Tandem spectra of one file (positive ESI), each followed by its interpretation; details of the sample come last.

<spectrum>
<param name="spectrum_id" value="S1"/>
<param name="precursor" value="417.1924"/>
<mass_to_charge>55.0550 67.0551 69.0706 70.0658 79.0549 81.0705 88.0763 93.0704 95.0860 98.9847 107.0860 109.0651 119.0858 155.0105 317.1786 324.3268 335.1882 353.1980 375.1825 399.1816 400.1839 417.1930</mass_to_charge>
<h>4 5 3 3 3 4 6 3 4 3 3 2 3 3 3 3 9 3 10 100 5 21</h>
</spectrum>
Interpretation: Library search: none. Formula candidates: C24H25N4O3+ 0.58. The first would be C24H24N4O3 as [M+H]+. Under C24H25N4O3+: fragment formulas: 399.1816 C24H23N4O2+, 375.1825 C22H23N4O2+, 88.0763 C4H10NO+, 81.0705 C6H9+, 67.0551 C5H7+. Losses from the precursor: H2O to 399.1816. Energy setting: 27.5.

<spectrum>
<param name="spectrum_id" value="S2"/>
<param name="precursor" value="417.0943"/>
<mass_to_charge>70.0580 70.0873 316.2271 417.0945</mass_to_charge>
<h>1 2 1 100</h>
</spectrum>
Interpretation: Ion formula probably C22H18NaO7+. Energy setting: 27.5.

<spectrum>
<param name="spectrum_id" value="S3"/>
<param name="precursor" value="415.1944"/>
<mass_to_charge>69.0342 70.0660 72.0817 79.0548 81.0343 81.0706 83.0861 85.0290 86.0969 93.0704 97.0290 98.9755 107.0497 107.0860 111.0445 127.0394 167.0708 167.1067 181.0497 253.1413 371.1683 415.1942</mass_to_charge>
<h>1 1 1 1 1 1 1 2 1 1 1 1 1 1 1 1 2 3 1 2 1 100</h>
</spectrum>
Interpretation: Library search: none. No formula scored well. Losses from the precursor: C6H10O5 to 253.1413. Fragments with one fitting formula: 167.0708 C9H11O3+, 127.0394 C6H7O3+, 111.0445 C6H7O2+, 107.0860 C8H11+, 107.0497 C7H7O+, 97.0290 C5H5O2+, 93.0704 C7H9+, 86.0969 C5H12N+, 79.0548 C6H7+. Commonly read as 86.0969 (leucine or isoleucine immonium), though other structures fit. Energy setting: 27.5.

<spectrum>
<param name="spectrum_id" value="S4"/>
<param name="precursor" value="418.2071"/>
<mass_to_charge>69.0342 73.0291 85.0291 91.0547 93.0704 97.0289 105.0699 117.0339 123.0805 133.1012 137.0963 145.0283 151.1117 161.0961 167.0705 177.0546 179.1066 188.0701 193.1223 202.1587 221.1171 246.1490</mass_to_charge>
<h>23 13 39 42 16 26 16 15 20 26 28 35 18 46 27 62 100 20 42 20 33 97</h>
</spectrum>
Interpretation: Ion formula probably C19H32NO9+. Confidence 0.77. Energy setting: 27.5.
Peaks: 69.0342 C4H5O+; 73.0291 C3H5O2+; 85.0291 C4H5O2+; 91.0547 C7H7+; 93.0704 C7H9+; 97.0289 C5H5O2+; 105.0699 C8H9+; 117.0339 C8H5O+; 123.0805 C8H11O+; 133.1012 C10H13+; 137.0963 C9H13O+; 145.0283 C9H5O2+; 151.1117 C10H15O+; 161.0961 C11H13O+; 167.0705 C9H11O3+; 177.0546 C10H9O3+; 179.1066 C11H15O2+; 188.0701 C11H10NO2+; 193.1223 C12H17O2+; 202.1587 C14H20N+; 221.1171 C13H17O3+

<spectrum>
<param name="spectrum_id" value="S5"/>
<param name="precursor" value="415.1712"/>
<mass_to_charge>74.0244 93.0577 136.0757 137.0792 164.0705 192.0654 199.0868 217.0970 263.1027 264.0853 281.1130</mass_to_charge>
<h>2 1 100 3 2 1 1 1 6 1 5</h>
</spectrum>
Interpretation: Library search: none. Formula candidates: C18H27N2O9+ 0.75. Under C18H27N2O9+: peaks explained: 281.1130 C13H17N2O5+, 263.1027 C13H15N2O4+, 136.0757 C8H10NO+. Energy setting: 27.5.

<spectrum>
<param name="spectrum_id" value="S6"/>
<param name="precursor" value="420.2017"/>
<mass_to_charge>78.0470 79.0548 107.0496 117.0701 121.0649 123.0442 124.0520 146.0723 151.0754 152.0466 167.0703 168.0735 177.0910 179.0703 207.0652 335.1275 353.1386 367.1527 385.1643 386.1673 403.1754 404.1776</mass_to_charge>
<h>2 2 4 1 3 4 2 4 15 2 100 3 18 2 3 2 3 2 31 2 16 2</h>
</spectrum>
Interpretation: Tentatively COc1ccc(CC2COC(=O)C2Cc2cc(OC)c(O)c(OC)c2)cc1OC (C22H26O7, [M+NH4]+). Class: Furanoid lignans. Confidence 0.65. Energy setting: 27.5.
Candidates for C22H26O7 [M+NH4]+, with the chance of each: 65% COc1ccc(CC2COC(=O)C2Cc2cc(OC)c(O)c(OC)c2)cc1OC; 7% COc1ccc(CC2COC(=O)C2Cc2cc(O)c(OC)c(OC)c2)cc1OC; 28% none of these
Peaks: 107.0496 C7H7O+; 151.0754 C9H11O2+; 167.0703 C9H11O3+; 177.0910 C11H13O2+; 385.1643 C22H25O6+; 403.1754 C22H27O7+

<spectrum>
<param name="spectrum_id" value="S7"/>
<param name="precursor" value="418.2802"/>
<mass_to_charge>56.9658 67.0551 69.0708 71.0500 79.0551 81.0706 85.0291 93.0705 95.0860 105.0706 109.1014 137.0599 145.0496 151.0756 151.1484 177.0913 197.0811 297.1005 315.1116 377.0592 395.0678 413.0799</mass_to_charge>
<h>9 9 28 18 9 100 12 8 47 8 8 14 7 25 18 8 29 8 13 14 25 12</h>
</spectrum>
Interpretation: Ion C21H40NO7+, likely [M+NH4]+ of C21H36O7; structure open. Confidence 0.81. Energy setting: 27.5.
Peaks: 67.0551 C5H7+; 69.0708 C5H9+; 71.0500 C4H7O+; 79.0551 C6H7+; 81.0706 C6H9+; 85.0291 C4H5O2+; 93.0705 C7H9+; 95.0860 C7H11+; 105.0706 C8H9+; 109.1014 C8H13+; 137.0599 C8H9O2+; 145.0496 C6H9O4+; 151.0756 C9H11O2+; 151.1484 C11H19+; 177.0913 C11H13O2+; 197.0811 C10H13O4+

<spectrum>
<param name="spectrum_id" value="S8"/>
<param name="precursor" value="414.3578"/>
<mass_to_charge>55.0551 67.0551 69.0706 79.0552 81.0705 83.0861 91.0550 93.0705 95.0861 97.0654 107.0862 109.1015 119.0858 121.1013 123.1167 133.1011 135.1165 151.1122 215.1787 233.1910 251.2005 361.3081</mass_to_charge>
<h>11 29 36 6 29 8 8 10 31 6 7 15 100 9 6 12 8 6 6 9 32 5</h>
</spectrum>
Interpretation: Ion formula probably C24H48NO4+. Confidence 0.88. Energy setting: 27.5.
Peaks: 55.0551 C4H7+; 67.0551 C5H7+; 69.0706 C5H9+; 79.0552 C6H7+; 81.0705 C6H9+; 83.0861 C6H11+; 91.0550 C7H7+; 93.0705 C7H9+; 95.0861 C7H11+; 97.0654 C6H9O+; 107.0862 C8H11+; 109.1015 C8H13+; 119.0858 C9H11+; 121.1013 C9H13+; 123.1167 C9H15+; 133.1011 C10H13+; 135.1165 C10H15+; 151.1122 C10H15O+; 215.1787 C16H23+

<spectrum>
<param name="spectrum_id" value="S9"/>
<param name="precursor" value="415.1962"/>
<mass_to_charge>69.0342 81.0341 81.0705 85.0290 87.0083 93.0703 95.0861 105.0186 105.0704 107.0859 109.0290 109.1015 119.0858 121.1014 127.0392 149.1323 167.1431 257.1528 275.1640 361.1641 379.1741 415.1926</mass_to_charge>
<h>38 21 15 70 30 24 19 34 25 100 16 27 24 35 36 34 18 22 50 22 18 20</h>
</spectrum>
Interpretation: Ion C20H31O9+, likely [M+H]+ of C20H30O9; structure open. Confidence 0.84. Energy setting: 27.5.
Peaks: 69.0342 C4H5O+; 81.0341 C5H5O+; 81.0705 C6H9+; 85.0290 C4H5O2+; 87.0083 C3H3O3+; 93.0703 C7H9+; 95.0861 C7H11+; 105.0186 C3H5O4+; 105.0704 C8H9+; 107.0859 C8H11+; 109.0290 C6H5O2+; 109.1015 C8H13+; 119.0858 C9H11+; 121.1014 C9H13+; 127.0392 C6H7O3+; 149.1323 C11H17+; 167.1431 C11H19O+; 275.1640 C17H23O3+; 361.1641 C20H25O6+; 415.1926 precursor

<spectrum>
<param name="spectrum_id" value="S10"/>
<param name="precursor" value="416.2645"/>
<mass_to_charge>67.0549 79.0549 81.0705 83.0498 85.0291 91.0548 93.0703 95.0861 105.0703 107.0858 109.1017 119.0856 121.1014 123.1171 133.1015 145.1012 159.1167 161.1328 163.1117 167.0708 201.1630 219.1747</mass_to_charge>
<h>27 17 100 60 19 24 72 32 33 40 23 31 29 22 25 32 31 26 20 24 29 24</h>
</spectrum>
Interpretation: Ion C21H38NO7+, likely [M+NH4]+ of C21H34O7; structure open. Confidence 0.80. Energy setting: 27.5.
Peaks: 67.0549 C5H7+; 79.0549 C6H7+; 81.0705 C6H9+; 83.0498 C5H7O+; 85.0291 C4H5O2+; 91.0548 C7H7+; 93.0703 C7H9+; 95.0861 C7H11+; 105.0703 C8H9+; 107.0858 C8H11+; 109.1017 C8H13+; 119.0856 C9H11+; 121.1014 C9H13+; 123.1171 C9H15+; 133.1015 C10H13+; 145.1012 C11H13+; 159.1167 C12H15+; 161.1328 C12H17+; 163.1117 C11H15O+; 167.0708 C9H11O3+; 219.1747 C15H23O+

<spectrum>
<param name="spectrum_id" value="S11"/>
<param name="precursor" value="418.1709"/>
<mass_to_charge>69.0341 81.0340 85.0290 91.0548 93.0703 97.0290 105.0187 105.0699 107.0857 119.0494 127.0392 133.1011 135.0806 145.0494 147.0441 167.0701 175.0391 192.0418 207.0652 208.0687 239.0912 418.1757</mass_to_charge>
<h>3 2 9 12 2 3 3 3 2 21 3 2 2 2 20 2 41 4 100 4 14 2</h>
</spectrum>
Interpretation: [M+NH4]+ of C18H24O10; a weak lead is COC(=O)C=Cc1cc(OC)c(OC2OC(CO)C(O)C(O)C2O)c(OC)c1 or something close to it. Confidence 0.52. Energy setting: 27.5.
Candidates for C18H24O10 [M+NH4]+, with the chance of each: 26% COC(=O)C=Cc1cc(OC)c(OC2OC(CO)C(O)C(O)C2O)c(OC)c1; 10% COc1cc(C=CC(=O)OCC2OC(OC)C(O)C(O)C2O)cc(OC)c1O; 64% none of these
Peaks: 85.0290 C4H5O2+; 91.0548 C7H7+; 119.0494 C8H7O+; 147.0441 C9H7O2+; 175.0391 C10H7O3+; 207.0652 C11H11O4+; 239.0912 C12H15O5+; 418.1757 precursor

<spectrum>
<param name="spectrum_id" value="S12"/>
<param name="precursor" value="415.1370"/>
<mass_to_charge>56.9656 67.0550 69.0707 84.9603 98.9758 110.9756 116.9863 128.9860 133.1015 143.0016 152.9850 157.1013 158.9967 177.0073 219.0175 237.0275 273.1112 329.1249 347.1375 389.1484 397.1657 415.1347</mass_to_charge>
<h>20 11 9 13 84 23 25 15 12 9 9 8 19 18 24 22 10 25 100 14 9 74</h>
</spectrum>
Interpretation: Likely calcium adduct ion: CaC14H28N2O8Na+. Confidence 0.58. Energy setting: 27.5.

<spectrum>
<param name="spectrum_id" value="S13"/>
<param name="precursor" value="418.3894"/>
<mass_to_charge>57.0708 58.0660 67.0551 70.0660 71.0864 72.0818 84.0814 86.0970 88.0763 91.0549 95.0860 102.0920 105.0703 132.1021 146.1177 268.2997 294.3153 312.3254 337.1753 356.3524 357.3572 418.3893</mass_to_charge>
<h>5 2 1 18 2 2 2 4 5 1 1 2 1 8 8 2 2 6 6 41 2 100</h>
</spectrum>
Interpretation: [M+H]+ of C24H51NO4; probably CCCCCCCCCCCCCCCCN(CCOCCO)CCOCCO or a near isomer. Class: Organonitrogen compounds. Confidence 0.73. Energy setting: 27.5.
Candidates for C24H51NO4 [M+H]+, with the chance of each: 73% CCCCCCCCCCCCCCCCN(CCOCCO)CCOCCO; 27% none of these
Peaks: 57.0708 C4H9+; 58.0660 C3H8N+; 70.0660 C4H8N+; 71.0864 C5H11+; 72.0818 C4H10N+; 84.0814 C5H10N+; 86.0970 C5H12N+; 88.0763 C4H10NO+; 102.0920 C5H12NO+; 132.1021 C6H14NO2+; 146.1177 C7H16NO2+; 268.2997 C18H38N+; 356.3524 C22H46NO2+; 418.3893 precursor

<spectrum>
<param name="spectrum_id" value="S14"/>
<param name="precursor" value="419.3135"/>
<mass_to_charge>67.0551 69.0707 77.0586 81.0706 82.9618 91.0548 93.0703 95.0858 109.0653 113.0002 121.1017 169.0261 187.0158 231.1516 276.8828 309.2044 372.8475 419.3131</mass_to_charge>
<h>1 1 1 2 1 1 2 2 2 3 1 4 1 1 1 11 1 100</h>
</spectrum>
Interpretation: Ion formula probably C24H44NaO4+. Confidence 0.79. Energy setting: 27.5.
Peaks: 67.0551 C5H7+; 69.0707 C5H9+; 81.0706 C6H9+; 91.0548 C7H7+; 93.0703 C7H9+; 95.0858 C7H11+; 109.0653 C7H9O+; 121.1017 C9H13+; 309.2044 C16H30NaO4+; 419.3131 precursor

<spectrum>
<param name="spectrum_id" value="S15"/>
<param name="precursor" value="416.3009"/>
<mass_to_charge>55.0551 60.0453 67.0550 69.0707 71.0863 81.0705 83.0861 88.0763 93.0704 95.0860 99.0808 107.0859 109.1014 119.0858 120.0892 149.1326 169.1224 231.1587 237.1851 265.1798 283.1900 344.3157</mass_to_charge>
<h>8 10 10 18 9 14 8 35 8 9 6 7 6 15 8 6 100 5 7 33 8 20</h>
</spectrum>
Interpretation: Ion formula probably C22H42NO6+. Confidence 0.63. Energy setting: 27.5.
Peaks: 55.0551 C4H7+; 67.0550 C5H7+; 69.0707 C5H9+; 71.0863 C5H11+; 81.0705 C6H9+; 83.0861 C6H11+; 93.0704 C7H9+; 95.0860 C7H11+; 99.0808 C6H11O+; 107.0859 C8H11+; 109.1014 C8H13+; 119.0858 C9H11+; 149.1326 C11H17+; 169.1224 C10H17O2+; 231.1587 C12H23O4+; 237.1851 C15H25O2+; 283.1900 C16H27O4+; 344.3157 C20H42NO3+

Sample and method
Species named by the depositors: Rostellularia procumbens
Mass spectrometer: Q Exactive
Data set: Reference metabolome of Rostellularia procumbens, several tissues, redundant spectra removed
